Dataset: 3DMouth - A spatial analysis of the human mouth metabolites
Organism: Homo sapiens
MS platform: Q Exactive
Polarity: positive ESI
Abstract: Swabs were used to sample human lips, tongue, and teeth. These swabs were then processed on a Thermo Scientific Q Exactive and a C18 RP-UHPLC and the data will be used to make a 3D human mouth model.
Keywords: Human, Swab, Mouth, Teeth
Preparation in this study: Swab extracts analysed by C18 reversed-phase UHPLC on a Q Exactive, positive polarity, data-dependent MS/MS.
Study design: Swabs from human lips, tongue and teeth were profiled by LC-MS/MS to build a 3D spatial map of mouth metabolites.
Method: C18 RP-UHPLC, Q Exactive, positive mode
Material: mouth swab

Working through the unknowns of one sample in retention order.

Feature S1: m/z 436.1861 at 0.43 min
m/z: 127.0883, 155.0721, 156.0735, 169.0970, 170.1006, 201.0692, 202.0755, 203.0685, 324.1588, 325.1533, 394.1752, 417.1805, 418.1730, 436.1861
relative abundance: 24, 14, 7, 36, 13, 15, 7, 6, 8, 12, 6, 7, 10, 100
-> Mass differences fit C2H2O to 394.1752.

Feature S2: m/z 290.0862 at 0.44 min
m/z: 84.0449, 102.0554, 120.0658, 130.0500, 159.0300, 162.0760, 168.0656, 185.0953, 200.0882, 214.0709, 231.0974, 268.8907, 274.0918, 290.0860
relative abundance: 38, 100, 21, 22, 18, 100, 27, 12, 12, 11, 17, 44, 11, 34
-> Best ion formula, uncertain: C10H13N5NaO4+. Another ion of the same compound would help confirm this.
Annotated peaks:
- 84.0449 C4H6NO+
- 102.0554 C4H8NO2+
- 120.0658 C4H10NO3+
- 130.0500 C5H8NO3+
- 168.0656 C8H10NO3+
- 214.0709 C8H9N5NaO+
- 290.0860 precursor

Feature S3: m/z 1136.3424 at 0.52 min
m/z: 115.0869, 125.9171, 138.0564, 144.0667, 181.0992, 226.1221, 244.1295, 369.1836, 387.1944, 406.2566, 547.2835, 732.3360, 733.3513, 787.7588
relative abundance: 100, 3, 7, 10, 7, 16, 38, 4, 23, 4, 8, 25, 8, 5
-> By mass alone: 144.0667 C6H10NO3+, 115.0869 C5H11N2O+.

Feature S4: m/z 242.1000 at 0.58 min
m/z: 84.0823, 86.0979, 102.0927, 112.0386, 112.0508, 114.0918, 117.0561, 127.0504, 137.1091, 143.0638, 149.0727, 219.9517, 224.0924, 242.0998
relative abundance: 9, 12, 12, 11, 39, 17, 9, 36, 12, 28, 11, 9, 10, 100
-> Best ion formula, uncertain: C9H17NNaO5+. Another ion of the same compound would help confirm this.

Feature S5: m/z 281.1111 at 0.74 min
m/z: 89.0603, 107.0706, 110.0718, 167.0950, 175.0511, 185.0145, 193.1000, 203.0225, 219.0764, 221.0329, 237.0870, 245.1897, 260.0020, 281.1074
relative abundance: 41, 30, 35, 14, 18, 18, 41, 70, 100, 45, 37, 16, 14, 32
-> By mass alone: 107.0706 C4H11O3+, 89.0603 C4H9O2+.

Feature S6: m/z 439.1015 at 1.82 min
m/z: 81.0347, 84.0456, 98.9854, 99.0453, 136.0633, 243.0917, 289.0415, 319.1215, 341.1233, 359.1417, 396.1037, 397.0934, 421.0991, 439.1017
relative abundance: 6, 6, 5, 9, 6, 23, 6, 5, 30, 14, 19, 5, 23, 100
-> Ion C17H20N4O8P+, likely [M+H]+ of C17H19N4O8P; structure open.

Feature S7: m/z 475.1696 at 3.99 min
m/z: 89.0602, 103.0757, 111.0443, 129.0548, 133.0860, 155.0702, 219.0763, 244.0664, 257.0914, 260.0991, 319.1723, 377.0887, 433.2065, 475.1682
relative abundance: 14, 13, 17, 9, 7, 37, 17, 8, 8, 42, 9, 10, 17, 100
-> By mass alone: 103.0757 C5H11O2+, 89.0602 C4H9O2+.

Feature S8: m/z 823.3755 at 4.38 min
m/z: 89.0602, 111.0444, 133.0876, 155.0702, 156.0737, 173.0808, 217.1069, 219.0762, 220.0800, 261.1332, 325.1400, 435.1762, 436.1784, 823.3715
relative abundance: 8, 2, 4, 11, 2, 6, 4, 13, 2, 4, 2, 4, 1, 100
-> By mass alone: 111.0444 C6H7O2+, 89.0602 C4H9O2+.

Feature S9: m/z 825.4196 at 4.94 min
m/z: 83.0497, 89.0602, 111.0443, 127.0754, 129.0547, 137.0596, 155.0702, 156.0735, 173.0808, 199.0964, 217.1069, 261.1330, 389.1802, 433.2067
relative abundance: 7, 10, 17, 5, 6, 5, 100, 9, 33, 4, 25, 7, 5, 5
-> By mass alone: 89.0602 C4H9O2+, 83.0497 C5H7O+.

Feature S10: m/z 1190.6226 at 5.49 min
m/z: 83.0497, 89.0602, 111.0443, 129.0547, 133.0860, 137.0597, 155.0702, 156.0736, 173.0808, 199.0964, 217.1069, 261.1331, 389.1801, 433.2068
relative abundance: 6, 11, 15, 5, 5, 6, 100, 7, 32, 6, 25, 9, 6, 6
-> By mass alone: 89.0602 C4H9O2+, 83.0497 C5H7O+.

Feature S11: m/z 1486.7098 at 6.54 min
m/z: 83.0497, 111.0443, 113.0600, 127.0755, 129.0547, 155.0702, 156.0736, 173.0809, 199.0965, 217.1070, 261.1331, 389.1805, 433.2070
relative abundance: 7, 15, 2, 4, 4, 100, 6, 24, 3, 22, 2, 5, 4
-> By mass alone: 111.0443 C6H7O2+, 83.0497 C5H7O+.

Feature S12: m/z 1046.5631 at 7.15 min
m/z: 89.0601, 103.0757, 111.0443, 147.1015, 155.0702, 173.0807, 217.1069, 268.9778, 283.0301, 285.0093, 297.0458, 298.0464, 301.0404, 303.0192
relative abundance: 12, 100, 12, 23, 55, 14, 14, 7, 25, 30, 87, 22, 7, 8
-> By mass alone: 103.0757 C5H11O2+, 89.0601 C4H9O2+.

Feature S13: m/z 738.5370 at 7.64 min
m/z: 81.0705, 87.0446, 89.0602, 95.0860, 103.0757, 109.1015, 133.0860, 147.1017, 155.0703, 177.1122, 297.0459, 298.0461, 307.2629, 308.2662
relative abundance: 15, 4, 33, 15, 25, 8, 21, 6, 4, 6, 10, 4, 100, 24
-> [M+NH4]+ of C38H72O12; a weak lead is CCCCCC=CCC=CCCCCCCCC(=O)OCCOCCOCCOCCOCCOCCOCCOCCOCCOCCO or something close to it.
Possible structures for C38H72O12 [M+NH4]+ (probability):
- 63% CCCCCC=CCC=CCCCCCCCC(=O)OCCOCCOCCOCCOCCOCCOCCOCCOCCOCCO
- 37% other
Annotated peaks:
- 81.0705 C6H9+
- 89.0602 C4H9O2+
- 95.0860 C7H11+
- 103.0757 C5H11O2+
- 109.1015 C8H13+
- 147.1017 C7H15O3+
- 177.1122 C8H17O4+
- 297.0459 C9H13O11+
- 307.2629 C20H35O2+

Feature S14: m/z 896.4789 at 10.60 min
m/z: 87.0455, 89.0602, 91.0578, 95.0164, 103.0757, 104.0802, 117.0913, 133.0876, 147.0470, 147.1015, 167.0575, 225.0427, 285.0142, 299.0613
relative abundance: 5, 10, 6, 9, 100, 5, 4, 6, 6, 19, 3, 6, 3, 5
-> By mass alone: 103.0757 C5H11O2+, 89.0602 C4H9O2+.

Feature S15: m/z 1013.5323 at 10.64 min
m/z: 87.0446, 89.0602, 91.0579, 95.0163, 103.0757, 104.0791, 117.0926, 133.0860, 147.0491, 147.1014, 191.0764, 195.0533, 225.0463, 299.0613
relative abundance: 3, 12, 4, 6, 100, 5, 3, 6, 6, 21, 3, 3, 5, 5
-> By mass alone: 103.0757 C5H11O2+, 89.0602 C4H9O2+.
